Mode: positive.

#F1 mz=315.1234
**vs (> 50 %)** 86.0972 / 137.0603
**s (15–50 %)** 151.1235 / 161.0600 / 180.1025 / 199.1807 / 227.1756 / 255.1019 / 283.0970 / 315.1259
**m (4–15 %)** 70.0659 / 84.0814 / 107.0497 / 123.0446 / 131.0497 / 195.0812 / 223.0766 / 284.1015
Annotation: Losses from the precursor: CH4O to 283.0970, C2H4O2 to 255.1019. Low-mass fragments fit 151.1235 C9H15N2+, 123.0446 C7H7O2+, 107.0497 C7H7O+, 86.0972 C5H12N+, 84.0814 C5H10N+, 70.0659 C4H8N+. Often a marker: 86.0972 (leucine or isoleucine immonium); isomers are possible. No formula scored well. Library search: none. Elutes at 6.7 min.

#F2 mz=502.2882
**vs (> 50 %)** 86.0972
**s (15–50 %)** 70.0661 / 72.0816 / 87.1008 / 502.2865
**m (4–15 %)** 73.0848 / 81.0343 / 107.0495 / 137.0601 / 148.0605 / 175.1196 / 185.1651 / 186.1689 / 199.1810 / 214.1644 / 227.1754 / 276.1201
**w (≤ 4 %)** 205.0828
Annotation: Ion C22H40N5O8+, likely [M+H]+ of C22H39N5O8; structure open. Class: Polypeptides. This scan alone may not settle the call. Elutes at 6.6 min.
Peaks: 70.0661 C4H8N+ | 72.0816 C4H10N+ | 81.0343 C5H5O+ | 86.0972 C5H12N+ | 107.0495 C7H7O+ | 137.0601 C8H9O2+ | 148.0605 C5H10NO4+ | 175.1196 C6H15N4O2+ | 185.1651 C10H21N2O+ | 199.1810 C11H23N2O+ | 276.1201 C10H18N3O6+ | 502.2865 C22H40N5O8+ precursor

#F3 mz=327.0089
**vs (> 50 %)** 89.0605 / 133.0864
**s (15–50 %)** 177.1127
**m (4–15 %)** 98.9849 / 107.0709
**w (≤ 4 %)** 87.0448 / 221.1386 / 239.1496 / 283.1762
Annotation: The ion is C9H19Cl3O4P+. This scan alone may not settle the call. Elutes at 6.7 min.

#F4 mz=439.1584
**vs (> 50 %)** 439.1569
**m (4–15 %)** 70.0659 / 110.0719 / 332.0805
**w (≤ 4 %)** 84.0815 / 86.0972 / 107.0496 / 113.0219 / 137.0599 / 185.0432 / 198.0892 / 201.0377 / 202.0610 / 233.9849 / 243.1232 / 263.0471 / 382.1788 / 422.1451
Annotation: Low-mass fragments fit 110.0719 C5H8N3+, 107.0496 C7H7O+, 86.0972 C5H12N+, 84.0815 C5H10N+, 70.0659 C4H8N+. Often a marker: 110.0719 (histidine immonium), 84.0815 (lysine or pipecolate immonium), 70.0659 (proline immonium); isomers are possible. No formula scored well. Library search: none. Elutes at 6.6 min.

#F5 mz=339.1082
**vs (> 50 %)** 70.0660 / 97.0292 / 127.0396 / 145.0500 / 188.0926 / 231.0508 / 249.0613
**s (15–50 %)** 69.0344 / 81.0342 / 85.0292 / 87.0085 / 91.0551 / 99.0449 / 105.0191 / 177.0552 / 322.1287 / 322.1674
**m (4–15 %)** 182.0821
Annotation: Losses from the precursor: C6H10O5 to 177.0552. Low-mass fragments fit 145.0500 C6H9O4+, 127.0396 C6H7O3+, 105.0191 C3H5O4+, 99.0449 C5H7O2+, 97.0292 C5H5O2+, 91.0551 C7H7+, 87.0085 C3H3O3+, 85.0292 C4H5O2+, 81.0342 C5H5O+. Often a marker: 91.0551 (benzyl or tropylium); isomers are possible. No formula scored well. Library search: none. Elutes at 6.7 min.

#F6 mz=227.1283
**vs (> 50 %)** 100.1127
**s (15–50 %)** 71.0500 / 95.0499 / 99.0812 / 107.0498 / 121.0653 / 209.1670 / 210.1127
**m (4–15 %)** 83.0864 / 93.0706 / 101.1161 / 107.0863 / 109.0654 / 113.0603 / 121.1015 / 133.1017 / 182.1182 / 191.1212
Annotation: Best ion formula, uncertain: C12H19O4+. Elutes at 6.6 min.

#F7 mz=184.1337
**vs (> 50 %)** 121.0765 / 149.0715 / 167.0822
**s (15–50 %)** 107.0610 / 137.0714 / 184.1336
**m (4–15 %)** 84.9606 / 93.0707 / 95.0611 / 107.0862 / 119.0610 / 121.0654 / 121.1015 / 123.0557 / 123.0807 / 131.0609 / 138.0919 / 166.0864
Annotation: Ion C10H18NO2+, likely [M+NH4]+ of C10H14O2; structure open. Some main peaks are unassigned, so the spectrum may be mixed. Elutes at 6.6 min.

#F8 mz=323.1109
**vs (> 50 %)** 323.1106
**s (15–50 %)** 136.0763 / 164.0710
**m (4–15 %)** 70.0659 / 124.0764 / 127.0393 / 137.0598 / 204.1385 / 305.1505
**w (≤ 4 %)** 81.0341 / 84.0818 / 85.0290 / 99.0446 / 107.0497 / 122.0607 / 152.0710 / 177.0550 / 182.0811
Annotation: Low-mass fragments fit 152.0710 C8H10NO2+, 136.0763 C8H10NO+, 127.0393 C6H7O3+, 124.0764 C7H10NO+, 122.0607 C7H8NO+, 107.0497 C7H7O+, 99.0446 C5H7O2+, 85.0290 C4H5O2+, 81.0341 C5H5O+, 70.0659 C4H8N+. Often a marker: 136.0763 (tyrosine immonium), 70.0659 (proline immonium); isomers are possible. No formula scored well. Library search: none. Elutes at 6.7 min.

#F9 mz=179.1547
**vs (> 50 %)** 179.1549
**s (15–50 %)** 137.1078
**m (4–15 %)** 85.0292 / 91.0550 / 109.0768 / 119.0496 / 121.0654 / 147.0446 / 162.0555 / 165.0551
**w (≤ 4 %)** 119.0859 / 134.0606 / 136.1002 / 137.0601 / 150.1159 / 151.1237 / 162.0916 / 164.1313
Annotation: Ion C11H19N2+, likely [M+H]+ of C11H18N2; structure open. Elutes at 6.7 min.

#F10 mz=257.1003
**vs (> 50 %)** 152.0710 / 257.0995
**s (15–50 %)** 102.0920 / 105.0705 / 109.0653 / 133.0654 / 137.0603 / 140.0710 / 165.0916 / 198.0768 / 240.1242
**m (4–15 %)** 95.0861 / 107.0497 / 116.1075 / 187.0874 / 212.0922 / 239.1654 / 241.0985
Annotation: Low-mass fragments fit 152.0710 C8H10NO2+, 140.0710 C7H10NO2+, 107.0497 C7H7O+, 105.0705 C8H9+, 102.0920 C5H12NO+, 95.0861 C7H11+. No formula scored well. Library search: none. Elutes at 6.7 min.

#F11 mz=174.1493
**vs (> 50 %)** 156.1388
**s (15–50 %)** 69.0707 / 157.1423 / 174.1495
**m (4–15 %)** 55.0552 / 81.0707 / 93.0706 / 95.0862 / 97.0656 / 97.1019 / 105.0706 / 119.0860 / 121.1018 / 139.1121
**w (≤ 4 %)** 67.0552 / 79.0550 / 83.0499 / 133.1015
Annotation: [M+H]+ of C9H19NO2; best candidate, uncertain: 9-aminononanoic acid, NCCCCCCCCC(=O)O. Elutes at 6.7 min.
Peaks: 55.0552 C4H7+ (loss of C5H13NO2) | 69.0707 C5H9+ (loss of C4H11NO2) | 81.0707 C6H9+ (loss of C3H11NO2) | 93.0706 C7H9+ (loss of C2H11NO2) | 95.0862 C7H11+ (loss of C2H9NO2) | 97.0656 C6H9O+ (loss of C3H11NO) | 97.1019 C7H13+ (loss of C2H7NO2) | 121.1018 C9H13+ (loss of 2 H2O + NH3) | 139.1121 C9H15O+ (loss of H2O + NH3) | 156.1388 C9H18NO+ (loss of H2O) | 174.1495 C9H20NO2+ precursor
Candidates for C9H19NO2 [M+H]+, with the chance of each: 9-aminononanoic acid, NCCCCCCCCC(=O)O 67% | none of these 33%

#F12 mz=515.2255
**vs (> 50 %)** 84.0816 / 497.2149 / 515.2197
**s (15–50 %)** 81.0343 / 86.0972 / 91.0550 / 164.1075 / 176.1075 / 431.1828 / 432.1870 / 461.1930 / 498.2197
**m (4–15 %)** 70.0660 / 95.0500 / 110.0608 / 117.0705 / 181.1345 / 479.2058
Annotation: Losses from the precursor: 2 H2O to 479.2058. Low-mass fragments fit 164.1075 C10H14NO+, 117.0705 C9H9+, 110.0608 C6H8NO+, 95.0500 C6H7O+, 91.0550 C7H7+, 86.0972 C5H12N+, 84.0816 C5H10N+, 81.0343 C5H5O+. Often a marker: 91.0550 (benzyl or tropylium), 86.0972 (leucine or isoleucine immonium), 84.0816 (lysine or pipecolate immonium); isomers are possible. Formula candidates: C23H35N2O11+ (score 0.38, explains 87%). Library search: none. Elutes at 6.7 min.

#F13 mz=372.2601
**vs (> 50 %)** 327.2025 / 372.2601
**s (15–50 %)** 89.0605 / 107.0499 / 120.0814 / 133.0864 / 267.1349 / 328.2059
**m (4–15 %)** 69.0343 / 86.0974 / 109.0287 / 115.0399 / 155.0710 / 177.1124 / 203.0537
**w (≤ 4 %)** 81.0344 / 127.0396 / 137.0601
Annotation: Losses from the precursor: C2H7N to 327.2025. Low-mass fragments fit 155.0710 C8H11O3+, 133.0864 C6H13O3+, 120.0814 C8H10N+, 115.0399 C5H7O3+, 107.0499 C7H7O+, 89.0605 C4H9O2+, 69.0343 C4H5O+. Often a marker: 133.0864 (polyethylene glycol unit), 120.0814 (phenylalanine immonium), 89.0605 (polyethylene glycol unit); isomers are possible. No formula scored well. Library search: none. Elutes at 6.7 min.

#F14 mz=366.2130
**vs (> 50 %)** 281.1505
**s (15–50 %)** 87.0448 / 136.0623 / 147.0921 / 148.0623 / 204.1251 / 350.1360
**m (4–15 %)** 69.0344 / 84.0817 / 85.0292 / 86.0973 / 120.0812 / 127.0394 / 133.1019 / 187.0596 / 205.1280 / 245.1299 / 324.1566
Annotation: Best ion formula, uncertain: C16H32NO8+. This ion alone may not settle the call. Some main peaks are unassigned, so the spectrum may be mixed. Elutes at 6.7 min.

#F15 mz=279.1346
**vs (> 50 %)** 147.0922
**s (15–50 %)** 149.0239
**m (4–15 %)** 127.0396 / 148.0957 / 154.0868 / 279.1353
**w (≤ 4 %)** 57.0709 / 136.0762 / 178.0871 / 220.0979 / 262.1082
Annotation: [M+H]+ of C14H18N2O4; best candidate, uncertain: alpha-ribazole, Cc1cc2ncn(C3OC(CO)C(O)C3O)c2cc1C. Class: Nucleoside and nucleotide analogues. Elutes at 6.7 min.
Peaks: 127.0396 C6H7O3+ (loss of C8H12N2O) | 147.0922 C9H11N2+ (loss of C5H8O4) | 149.0239 C8H5O3+ (loss of C6H14N2O) | 154.0868 C8H12NO2+ (loss of C6H7NO2) | 279.1353 C14H19N2O4+ precursor
Candidates for C14H18N2O4 [M+H]+, with the chance of each: alpha-ribazole, Cc1cc2ncn(C3OC(CO)C(O)C3O)c2cc1C 59% | none of these 41%

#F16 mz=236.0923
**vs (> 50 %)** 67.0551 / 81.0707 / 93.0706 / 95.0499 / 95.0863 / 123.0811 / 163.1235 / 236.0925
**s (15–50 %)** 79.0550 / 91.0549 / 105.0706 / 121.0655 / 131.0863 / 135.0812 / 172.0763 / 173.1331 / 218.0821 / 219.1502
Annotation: The ion is C12H14NO4+. Elutes at 6.7 min.
Peaks: 67.0551 C5H7+ (loss of C7H7NO4) | 79.0550 C6H7+ (loss of C6H7NO4) | 81.0707 C6H9+ (loss of C6H5NO4) | 91.0549 C7H7+ (loss of C5H7NO4) | 93.0706 C7H9+ (loss of C5H5NO4) | 95.0499 C6H7O+ (loss of C6H7NO3) | 95.0863 C7H11+ (loss of C5H3NO4) | 105.0706 C8H9+ (loss of C4H5NO4) | 121.0655 C8H9O+ (loss of C4H5NO3) | 123.0811 C8H11O+ (loss of C4H3NO3) | 131.0863 C10H11+ (loss of C2H3NO4) | 135.0812 C9H11O+ (loss of C3H3NO3) | 172.0763 C11H10NO+ (loss of CH2O2 + H2O) | 218.0821 C12H12NO3+ (loss of H2O) | 236.0925 C12H14NO4+ precursor

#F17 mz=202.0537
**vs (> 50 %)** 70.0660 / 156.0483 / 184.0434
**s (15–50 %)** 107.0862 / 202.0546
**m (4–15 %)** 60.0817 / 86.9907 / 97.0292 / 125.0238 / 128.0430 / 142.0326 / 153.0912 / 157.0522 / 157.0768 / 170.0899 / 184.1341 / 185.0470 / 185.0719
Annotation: Ion C8H12NO3S+, likely [M+H]+ of C8H11NO3S; structure open. Elutes at 6.7 min.
Peaks: 70.0660 C4H8N+ (loss of C4H4O3S) | 86.9907 C3H3OS+ (loss of C5H9NO2) | 97.0292 C5H5O2+ (loss of C3H7NOS) | 107.0862 C8H11+ (loss of HNO3S) | 125.0238 C6H5O3+ (loss of C2H7NS) | 142.0326 C6H8NOS+ (loss of C2H4O2) | 156.0483 C7H10NOS+ (loss of CH2O2) | 184.0434 C8H10NO2S+ (loss of H2O) | 202.0546 C8H12NO3S+ precursor

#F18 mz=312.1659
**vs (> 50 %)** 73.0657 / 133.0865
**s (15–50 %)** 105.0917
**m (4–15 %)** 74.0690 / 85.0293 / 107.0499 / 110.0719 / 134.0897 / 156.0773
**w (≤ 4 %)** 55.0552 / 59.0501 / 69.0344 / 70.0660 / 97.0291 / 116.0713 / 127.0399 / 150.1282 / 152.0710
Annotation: Ion C12H26NO8+, likely [M+NH4]+ of C12H22O8; structure open. Elutes at 6.7 min.
Peaks: 73.0657 C4H9O+ | 85.0293 C4H5O2+ | 105.0917 C5H13O2+ | 107.0499 C7H7O+ | 133.0865 C6H13O3+ (loss of C6H13NO5)

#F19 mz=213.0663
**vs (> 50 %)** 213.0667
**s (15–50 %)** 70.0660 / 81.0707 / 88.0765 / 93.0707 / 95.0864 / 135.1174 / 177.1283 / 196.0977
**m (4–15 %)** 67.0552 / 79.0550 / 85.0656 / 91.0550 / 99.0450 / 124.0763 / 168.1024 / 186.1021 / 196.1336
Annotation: Best ion formula, uncertain: C12H9N2O2+. This spectrum alone may not be enough to confirm it. Elutes at 6.7 min.

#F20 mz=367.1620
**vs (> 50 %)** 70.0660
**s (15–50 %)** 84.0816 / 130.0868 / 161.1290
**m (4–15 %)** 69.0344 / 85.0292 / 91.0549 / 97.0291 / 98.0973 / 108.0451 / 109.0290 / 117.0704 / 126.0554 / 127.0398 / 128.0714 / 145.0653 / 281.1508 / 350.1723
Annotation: Ion C16H23N4O6+, likely [M+H]+ of C16H22N4O6; structure open. This scan alone may not settle the call. Elutes at 6.7 min.
Peaks: 69.0344 C4H5O+ | 70.0660 C4H8N+ | 84.0816 C5H10N+ | 85.0292 C4H5O2+ | 91.0549 C7H7+ | 97.0291 C5H5O2+ | 98.0973 C6H12N+ | 108.0451 C6H6NO+ | 109.0290 C6H5O2+ | 117.0704 C9H9+ | 126.0554 C6H8NO2+ | 127.0398 C6H7O3+ | 128.0714 C6H10NO2+ | 130.0868 C6H12NO2+ | 145.0653 C10H9O+ | 161.1290 C7H17N2O2+ | 281.1508 C14H21N2O4+ (loss of C2H2N2O2)

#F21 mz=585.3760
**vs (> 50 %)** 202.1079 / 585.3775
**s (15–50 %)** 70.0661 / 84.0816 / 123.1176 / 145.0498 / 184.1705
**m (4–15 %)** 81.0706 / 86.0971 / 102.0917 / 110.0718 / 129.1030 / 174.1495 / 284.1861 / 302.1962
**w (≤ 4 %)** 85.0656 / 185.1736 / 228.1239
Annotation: Ion C30H53N2O9+, likely [M+H]+ of C30H52N2O9; structure open. Elutes at 6.6 min.
Peaks: 70.0661 C4H8N+ | 81.0706 C6H9+ | 84.0816 C5H10N+ | 85.0656 C5H9O+ | 86.0971 C5H12N+ | 102.0917 C5H12NO+ | 123.1176 C9H15+ | 129.1030 C6H13N2O+ | 145.0498 C6H9O4+ | 174.1495 C9H20NO2+ | 184.1705 C11H22NO+ | 202.1079 C9H16NO4+ | 228.1239 C11H18NO4+ | 585.3775 C30H53N2O9+ precursor
Candidates for C30H52N2O9 [M+H]+, with the chance of each: CC1(C)CC(O)CC(C)(C)N1CCOC(=O)CCC(=O)OC1CC(C)(C)N(CCOC(=O)CCC(=O)O)C(C)(C)C1 (in silico) 16% | none of these 84%

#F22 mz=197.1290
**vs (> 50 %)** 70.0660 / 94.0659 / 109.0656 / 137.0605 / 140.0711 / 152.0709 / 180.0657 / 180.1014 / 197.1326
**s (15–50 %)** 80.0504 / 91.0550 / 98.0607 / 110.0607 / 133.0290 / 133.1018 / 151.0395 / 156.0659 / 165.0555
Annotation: Losses from the precursor: C2H7N to 152.0709. Low-mass fragments fit 140.0711 C7H10NO2+, 137.0605 C8H9O2+, 133.1018 C10H13+, 110.0607 C6H8NO+, 109.0656 C7H9O+, 98.0607 C5H8NO+, 94.0659 C6H8N+, 91.0550 C7H7+, 80.0504 C5H6N+. Often a marker: 91.0550 (benzyl or tropylium); isomers are possible. No formula scored well. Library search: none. Elutes at 6.7 min.

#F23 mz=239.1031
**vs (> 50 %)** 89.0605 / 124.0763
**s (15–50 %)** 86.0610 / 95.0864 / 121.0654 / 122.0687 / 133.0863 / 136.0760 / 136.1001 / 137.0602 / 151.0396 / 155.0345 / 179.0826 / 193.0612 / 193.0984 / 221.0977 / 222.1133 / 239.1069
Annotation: Ion C11H15N2O4+, likely [M+H]+ of C11H14N2O4; structure open. Elutes at 6.7 min.
Peaks: 86.0610 C4H8NO+ (loss of C7H7NO3) | 89.0605 C4H9O2+ (loss of C7H6N2O2) | 95.0864 C7H11+ (loss of C4H4N2O4) | 121.0654 C8H9O+ (loss of C3H6N2O3) | 124.0763 C7H10NO+ (loss of C4H5NO3) | 136.0760 C8H10NO+ (loss of C3H5NO3) | 136.1001 C8H12N2+• | 137.0602 C8H9O2+ (loss of C3H6N2O2) | 151.0396 C8H7O3+ (loss of C3H8N2O) | 155.0345 C7H7O4+ (loss of C4H8N2) | 179.0826 C9H11N2O2+ (loss of C2H4O2) | 193.0612 C9H9N2O3+ (loss of C2H6O) | 193.0984 C10H13N2O2+ (loss of CH2O2)

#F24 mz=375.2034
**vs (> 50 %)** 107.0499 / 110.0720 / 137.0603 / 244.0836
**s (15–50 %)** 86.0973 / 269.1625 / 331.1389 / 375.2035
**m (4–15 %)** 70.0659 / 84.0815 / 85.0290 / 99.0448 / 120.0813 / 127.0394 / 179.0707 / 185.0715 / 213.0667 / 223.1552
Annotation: Best ion formula, uncertain: C19H27N4O4+. Elutes at 6.7 min.
Peaks: 70.0659 C4H8N+ | 84.0815 C5H10N+ | 85.0290 C4H5O2+ | 86.0973 C5H12N+ | 99.0448 C5H7O2+ | 107.0499 C7H7O+ | 110.0720 C5H8N3+ | 120.0813 C8H10N+ | 127.0394 C6H7O3+ | 137.0603 C8H9O2+ | 179.0707 C10H11O3+ (loss of C9H16N4O) | 185.0715 C11H9N2O+ (loss of C8H18N2O3) | 213.0667 C12H9N2O2+ (loss of C7H18N2O2) | 269.1625 C12H21N4O3+ (loss of C7H6O) | 375.2035 C19H27N4O4+ precursor

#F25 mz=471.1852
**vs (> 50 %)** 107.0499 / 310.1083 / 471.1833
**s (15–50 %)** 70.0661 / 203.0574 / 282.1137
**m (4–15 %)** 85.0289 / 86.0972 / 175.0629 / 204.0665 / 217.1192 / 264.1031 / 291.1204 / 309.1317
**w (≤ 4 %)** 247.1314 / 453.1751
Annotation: Low-mass fragments fit 107.0499 C7H7O+, 86.0972 C5H12N+, 85.0289 C4H5O2+. No formula scored well. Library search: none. Elutes at 6.7 min.

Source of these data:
Species: Cyrtopodium glutiniferum
Acquired on: Q Exactive Plus
Preparation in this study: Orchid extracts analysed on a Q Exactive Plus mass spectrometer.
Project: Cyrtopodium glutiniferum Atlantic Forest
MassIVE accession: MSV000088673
